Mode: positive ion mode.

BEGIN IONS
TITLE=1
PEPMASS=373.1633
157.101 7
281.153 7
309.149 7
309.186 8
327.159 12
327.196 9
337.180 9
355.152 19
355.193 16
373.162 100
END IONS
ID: Losses from the precursor: H2O to 355.152, CH2O2 to 327.159. Small ions: 157.101 C12H13+. Observed at 410 s.

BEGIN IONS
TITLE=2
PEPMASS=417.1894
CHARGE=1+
95.086 6 C7H11+
119.085 8 C9H11+
161.096 6 C11H13O+
185.096 6 C13H13O+
353.175 9 C22H25O4+ (loss of CH2O2 + H2O)
371.183 7
381.164 8
399.176 19
399.221 6
417.190 100 precursor
END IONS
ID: Ion formula C23H29O7+; adduct and structure open. A better scan would help confirm this. Confidence 0.93. Observed at 410 s.

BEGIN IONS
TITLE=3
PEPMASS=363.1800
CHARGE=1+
239.142 17 C17H19O+ (loss of C3H8O5)
257.153 18 C17H21O2+ (loss of C3H6O4)
271.169 16 C18H23O2+ (loss of C2H4O4)
281.154 22 C19H21O2+ (loss of CH6O4)
285.149 18 C18H21O3+ (loss of C2H6O3)
299.164 41 C19H23O3+ (loss of CH2O2 + H2O)
317.175 31 C19H25O4+ (loss of CH2O2)
327.159 43 C20H23O4+ (loss of 2 H2O)
345.168 70
363.180 100 precursor
END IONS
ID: Likely formula C20H26O6 ([M+H]+, ion C20H27O6+). Confidence 0.93. Observed at 411 s.

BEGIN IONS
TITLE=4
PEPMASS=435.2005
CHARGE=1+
93.070 14 C7H9+
119.086 15 C9H11+
123.080 15 C8H11O+
135.081 15 C9H11O+
145.101 14 C11H13+
171.117 16 C13H15+
371.187 17 C22H27O5+ (loss of CH2O2 + H2O)
399.176 21
417.185 36
435.201 100 precursor
END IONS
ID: Best ion formula, uncertain: C23H31O8+. Confidence 0.57. Observed at 412 s.

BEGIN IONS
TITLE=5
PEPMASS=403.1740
107.085 7 C8H11+
293.154 7 C20H21O2+ (loss of C2H6O5)
311.164 7 C20H23O3+ (loss of C2H4O4)
339.159 7 C21H23O4+ (loss of CH2O2 + H2O)
339.196 11
357.167 8
367.193 7
385.159 21
385.207 14
403.173 100 precursor
END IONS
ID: Best ion formula, uncertain: C22H27O7+. A better scan would help confirm this. Confidence 0.88. Observed at 414 s.

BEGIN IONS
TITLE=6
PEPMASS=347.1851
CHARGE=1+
229.171 36
247.180 26
255.174 20 C18H23O+ (loss of C2H4O4)
283.170 57 C19H23O2+ (loss of CH2O2 + H2O)
287.165 21 C18H23O3+ (loss of C2H4O2)
301.180 40 C19H25O3+ (loss of CH2O2)
311.164 29 C20H23O3+ (loss of 2 H2O)
329.138 27
329.177 61
347.185 100 precursor
END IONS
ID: Ion formula C20H27O5+; adduct and structure open. Confidence 1.00. Observed at 414 s.

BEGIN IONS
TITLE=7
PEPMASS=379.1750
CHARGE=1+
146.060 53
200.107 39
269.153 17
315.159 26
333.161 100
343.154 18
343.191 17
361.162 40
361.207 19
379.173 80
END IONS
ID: Losses from the precursor: 2 H2O to 343.154, CH2O2 + H2O to 315.159. Observed at 414 s.

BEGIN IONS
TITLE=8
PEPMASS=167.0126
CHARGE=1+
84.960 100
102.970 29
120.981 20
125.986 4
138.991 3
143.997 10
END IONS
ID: Likely inorganic or metal-containing ion. Confidence 0.80. Observed at 415 s.

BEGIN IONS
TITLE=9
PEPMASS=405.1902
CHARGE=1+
107.086 9 C8H11+
161.096 9 C11H13O+
225.165 8
281.154 9 C19H21O2+ (loss of C3H8O5)
323.168 8
341.175 13 C21H25O4+ (loss of CH2O2 + H2O)
359.186 9 C21H27O5+ (loss of CH2O2)
369.167 14
387.178 32
405.189 100 precursor
END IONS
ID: Likely formula C22H28O7 ([M+H]+, ion C22H29O7+). Confidence 0.85. Observed at 415 s.

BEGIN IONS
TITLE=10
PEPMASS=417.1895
105.070 7 C8H9+
107.086 7 C8H11+
119.086 7 C9H11+
161.096 7 C11H13O+
325.180 8 C21H25O3+ (loss of C2H4O4)
371.186 8 C22H27O5+ (loss of CH2O2)
381.164 7
399.174 21
399.218 10
417.189 100 precursor
END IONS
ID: Best ion formula, uncertain: C23H29O7+. Confidence 0.58. Observed at 416 s.

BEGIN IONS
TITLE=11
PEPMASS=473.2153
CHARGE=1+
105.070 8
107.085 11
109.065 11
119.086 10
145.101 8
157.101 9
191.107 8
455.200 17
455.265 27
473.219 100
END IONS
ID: Small ions: 157.101 C12H13+, 145.101 C11H13+, 119.086 C9H11+, 109.065 C7H9O+, 107.085 C8H11+, 105.070 C8H9+. Observed at 417 s.

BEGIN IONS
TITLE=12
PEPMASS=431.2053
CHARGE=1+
83.049 12 C5H7O+
107.085 10 C8H11+
157.101 11 C12H13+
161.096 11 C11H13O+
173.096 10 C12H13O+
367.191 14 C23H27O4+ (loss of CH2O2 + H2O)
395.180 13
395.232 11
413.197 27 C24H29O6+ (loss of H2O)
431.206 100 precursor
END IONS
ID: Best ion formula, uncertain: C24H31O7+. Confidence 0.57. Observed at 418 s.

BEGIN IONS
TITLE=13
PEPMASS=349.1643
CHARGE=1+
243.138 30 C16H19O2+ (loss of C3H6O4)
257.153 35 C17H21O2+ (loss of C2H4O4)
285.149 50 C18H21O3+ (loss of CH2O2 + H2O)
285.184 26
303.159 46 C18H23O4+ (loss of CH2O2)
313.143 31 C19H21O4+ (loss of 2 H2O)
313.180 32
331.154 78 C19H23O5+ (loss of H2O)
331.191 51
349.164 100 precursor
END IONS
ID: Likely formula C19H24O6 ([M+H]+, ion C19H25O6+). Confidence 0.88. Observed at 421 s.

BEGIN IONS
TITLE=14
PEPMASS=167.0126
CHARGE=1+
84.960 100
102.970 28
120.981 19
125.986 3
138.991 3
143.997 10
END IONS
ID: Likely inorganic or metal-containing ion. Confidence 0.80. Observed at 421 s.

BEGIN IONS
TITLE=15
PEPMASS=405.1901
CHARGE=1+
95.086 10 C7H11+
145.101 10 C11H13+
161.096 10 C11H13O+
281.154 11 C19H21O2+ (loss of C3H8O5)
299.165 10
341.175 15 C21H25O4+ (loss of CH2O2 + H2O)
359.185 11 C21H27O5+ (loss of CH2O2)
369.166 14
387.177 33
405.189 100 precursor
END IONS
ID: Likely formula C22H28O7 ([M+H]+, ion C22H29O7+). Confidence 0.86. Observed at 421 s.

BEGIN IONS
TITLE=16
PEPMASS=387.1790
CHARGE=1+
171.117 5 C13H15+
281.154 5 C19H21O2+ (loss of C3H6O4)
295.170 6 C20H23O2+ (loss of C2H4O4)
323.164 7 C21H23O3+ (loss of CH2O2 + H2O)
341.175 8 C21H25O4+ (loss of CH2O2)
343.189 5
351.197 5
369.168 16
369.213 6
387.179 100 precursor
END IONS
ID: Best ion formula, uncertain: C22H27O6+. A better scan would help confirm this. Confidence 0.87. Observed at 423 s.

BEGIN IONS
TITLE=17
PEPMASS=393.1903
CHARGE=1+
107.086 19 C8H11+
119.086 19 C9H11+
172.133 62
311.165 19 C20H23O3+ (loss of CH6O4)
315.160 23 C19H23O4+ (loss of C2H6O3)
329.174 33 C20H25O4+ (loss of CH2O2 + H2O)
347.186 19 C20H27O5+ (loss of CH2O2)
357.170 39 C21H25O5+ (loss of 2 H2O)
375.180 47 C21H27O6+ (loss of H2O)
393.190 100 precursor
END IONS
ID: Best ion formula, uncertain: C21H29O7+. Confidence 0.70. Observed at 423 s.

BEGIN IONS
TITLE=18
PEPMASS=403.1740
145.101 7 C11H13+
200.070 11
339.163 7
339.193 8
357.168 7
367.189 9
367.232 11
385.157 15
385.205 14
403.173 100 precursor
END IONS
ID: Best ion formula, uncertain: C22H27O7+. A better scan would help confirm this. Confidence 0.82. Observed at 425 s.

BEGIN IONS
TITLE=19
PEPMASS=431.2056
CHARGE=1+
107.085 9 C8H11+
145.101 9 C11H13+
159.117 9 C12H15+
367.190 14 C23H27O4+ (loss of CH2O2 + H2O)
369.206 10 C23H29O4+ (loss of CH2O3)
385.201 9 C23H29O5+ (loss of CH2O2)
395.181 11
413.193 24
413.237 9
431.206 100 precursor
END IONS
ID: Likely formula C24H30O7 ([M+H]+, ion C24H31O7+). Confidence 0.82. Observed at 426 s.

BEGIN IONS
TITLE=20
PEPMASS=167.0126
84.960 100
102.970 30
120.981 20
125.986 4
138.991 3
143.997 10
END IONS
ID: Likely inorganic or metal-containing ion. Confidence 0.80. Observed at 427 s.

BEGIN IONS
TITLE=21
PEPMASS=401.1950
93.070 11 C7H9+
105.070 10 C8H9+
119.085 11 C9H11+
145.101 9 C11H13+
159.117 9 C12H15+
173.096 10 C12H13O+
337.179 13 C22H25O3+ (loss of CH2O2 + H2O)
355.191 11 C22H27O4+ (loss of CH2O2)
383.184 26
401.196 100 precursor
END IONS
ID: Likely formula C23H28O6 ([M+H]+, ion C23H29O6+). Confidence 0.78. Observed at 428 s.
Candidates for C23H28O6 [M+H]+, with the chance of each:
CC12CCC(=O)C=C1CC(C(=O)O)C1C3CCC4(CCC(=O)O4)C3(C)CC3OC312, p=0.32
CC12CC3OC34C(C3CC5(CC(=O)CCC54C)OC3=O)C1CCC21CCC(=O)O1, p=0.06
CC12CCC(=O)C=C1CC(C(=O)O)C1C2C(=O)CC2(C)C1CCC21CCC(=O)O1, p=0.05
CC12CCC(=O)C=C1C(O)C1C(=O)OC23CCC2(C)C(CCC24CCC(=O)O4)C13, p=0.04
something else, p=0.53

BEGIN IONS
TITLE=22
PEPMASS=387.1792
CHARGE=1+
119.086 5 C9H11+
157.101 5 C12H13+
295.170 5 C20H23O2+ (loss of C2H4O4)
323.165 6 C21H23O3+ (loss of CH2O2 + H2O)
327.160 5 C20H23O4+ (loss of C2H4O2)
341.176 7 C21H25O4+ (loss of CH2O2)
343.188 7
369.169 14 C22H25O5+ (loss of H2O)
369.213 5
387.179 100 precursor
END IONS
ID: Best ion formula, uncertain: C22H27O6+. Confidence 0.81. Observed at 428 s.

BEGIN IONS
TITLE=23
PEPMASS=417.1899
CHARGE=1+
95.085 9 C7H11+
133.101 8 C10H13+
159.117 7 C12H15+
353.174 10 C22H25O4+ (loss of CH2O2 + H2O)
371.185 9 C22H27O5+ (loss of CH2O2)
381.164 8
381.207 11
399.176 19
399.228 9
417.189 100 precursor
END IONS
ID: Best ion formula, uncertain: C23H29O7+. Confidence 0.84. Observed at 429 s.

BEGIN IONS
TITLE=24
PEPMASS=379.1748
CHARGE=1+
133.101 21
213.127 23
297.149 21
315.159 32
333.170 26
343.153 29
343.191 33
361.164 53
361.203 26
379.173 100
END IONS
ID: Losses from the precursor: H2O to 361.164, 2 H2O to 343.153, CH2O2 to 333.170, CH2O2 + H2O to 315.159. Small ions: 133.101 C10H13+. Observed at 429 s.

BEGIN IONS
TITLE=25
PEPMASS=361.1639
171.117 10 C13H15+ (loss of C7H10O6)
255.138 12 C17H19O2+ (loss of C3H6O4)
269.154 13 C18H21O2+ (loss of C2H4O4)
297.149 18 C19H21O3+ (loss of CH2O2 + H2O)
297.185 13
315.159 18 C19H23O4+ (loss of CH2O2)
325.144 12 C20H21O4+ (loss of 2 H2O)
343.154 34 C20H23O5+ (loss of H2O)
343.191 20
361.163 100 precursor
END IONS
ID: Likely formula C20H24O6 ([M+H]+, ion C20H25O6+). Confidence 0.86. Observed at 431 s.

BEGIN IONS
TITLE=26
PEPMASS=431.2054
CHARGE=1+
107.086 9 C8H11+
109.101 9 C8H13+
119.086 9 C9H11+
133.101 9 C10H13+
135.080 9 C9H11O+
367.188 9
371.973 10
395.180 10
413.195 20 C24H29O6+ (loss of H2O)
431.206 100 precursor
END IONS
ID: Best ion formula, uncertain: C24H31O7+. Confidence 0.87. Observed at 432 s.

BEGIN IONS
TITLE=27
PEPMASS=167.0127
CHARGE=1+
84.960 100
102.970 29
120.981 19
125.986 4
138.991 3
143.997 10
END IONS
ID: Likely inorganic or metal-containing ion. Confidence 0.80. Observed at 433 s.

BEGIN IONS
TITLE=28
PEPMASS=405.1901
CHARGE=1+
145.101 10 C11H13+
157.101 9 C12H13+
295.170 8 C20H23O2+ (loss of C2H6O5)
341.175 15 C21H25O4+ (loss of CH2O2 + H2O)
359.185 13 C21H27O5+ (loss of CH2O2)
369.167 13
369.209 10
387.176 26
387.227 12
405.189 100 precursor
END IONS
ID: Likely formula C22H28O7 ([M+H]+, ion C22H29O7+). Confidence 0.81. Observed at 433 s.

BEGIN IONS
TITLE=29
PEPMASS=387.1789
119.086 4 C9H11+
145.101 4 C11H13+
281.154 4 C19H21O2+ (loss of C3H6O4)
323.164 6 C21H23O3+ (loss of CH2O2 + H2O)
323.202 4
341.175 8 C21H25O4+ (loss of CH2O2)
351.156 4
369.169 13 C22H25O5+ (loss of H2O)
369.208 6
387.179 100 precursor
END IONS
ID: Ion formula C22H27O6+; adduct and structure open. A better scan would help confirm this. Confidence 0.95. Observed at 435 s.

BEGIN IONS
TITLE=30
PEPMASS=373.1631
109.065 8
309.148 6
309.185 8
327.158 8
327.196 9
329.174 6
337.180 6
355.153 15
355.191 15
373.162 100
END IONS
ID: Losses from the precursor: H2O to 355.153, CO2 to 329.174, CH2O2 to 327.158, CH2O2 + H2O to 309.148. Small ions: 109.065 C7H9O+. Observed at 435 s.

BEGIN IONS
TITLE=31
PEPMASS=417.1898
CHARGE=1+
105.070 13 C8H9+
133.101 10 C10H13+
161.096 13 C11H13O+
162.100 8
353.174 8 C22H25O4+ (loss of CH2O2 + H2O)
371.182 8
381.208 9
399.176 19
399.219 7
417.189 100 precursor
END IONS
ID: Best ion formula, uncertain: C23H29O7+. Confidence 0.88. Observed at 436 s.

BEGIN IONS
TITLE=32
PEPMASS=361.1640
269.154 12 C18H21O2+ (loss of C2H4O4)
297.149 18 C19H21O3+ (loss of CH2O2 + H2O)
297.185 18
315.159 23 C19H23O4+ (loss of CH2O2)
315.196 15
325.143 11 C20H21O4+ (loss of 2 H2O)
325.180 13
343.154 32 C20H23O5+ (loss of H2O)
343.191 23
361.163 100 precursor
END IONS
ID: Likely formula C20H24O6 ([M+H]+, ion C20H25O6+). Confidence 0.86. Observed at 437 s.

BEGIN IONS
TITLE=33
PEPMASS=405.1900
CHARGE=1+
107.085 8 C8H11+
145.102 8 C11H13+
281.154 8 C19H21O2+ (loss of C3H8O5)
341.174 14 C21H25O4+ (loss of CH2O2 + H2O)
341.211 9
359.185 11 C21H27O5+ (loss of CH2O2)
369.210 8
387.176 25
387.226 12
405.189 100 precursor
END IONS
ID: Likely formula C22H28O7 ([M+H]+, ion C22H29O7+). Confidence 0.87. Observed at 439 s.

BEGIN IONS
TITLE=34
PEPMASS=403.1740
109.065 8 C7H9O+
119.086 8 C9H11+
200.071 46
339.158 8 C21H23O4+ (loss of CH2O2 + H2O)
339.196 12
357.169 8 C21H25O5+ (loss of CH2O2)
367.191 9
385.159 14
385.205 16
403.173 100 precursor
END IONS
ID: Ion formula C22H27O7+; adduct and structure open. A better scan would help confirm this. Confidence 0.96. Observed at 440 s.

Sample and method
Source given for the study: environmental samples
Mass spectrometer: Q Exactive
Setting: oxycline
Method: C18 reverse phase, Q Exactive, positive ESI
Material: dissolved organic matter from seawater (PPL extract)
Extract: solid phase extraction (PPL), methanol
Data set: Lab ETNP 2017 and 2018
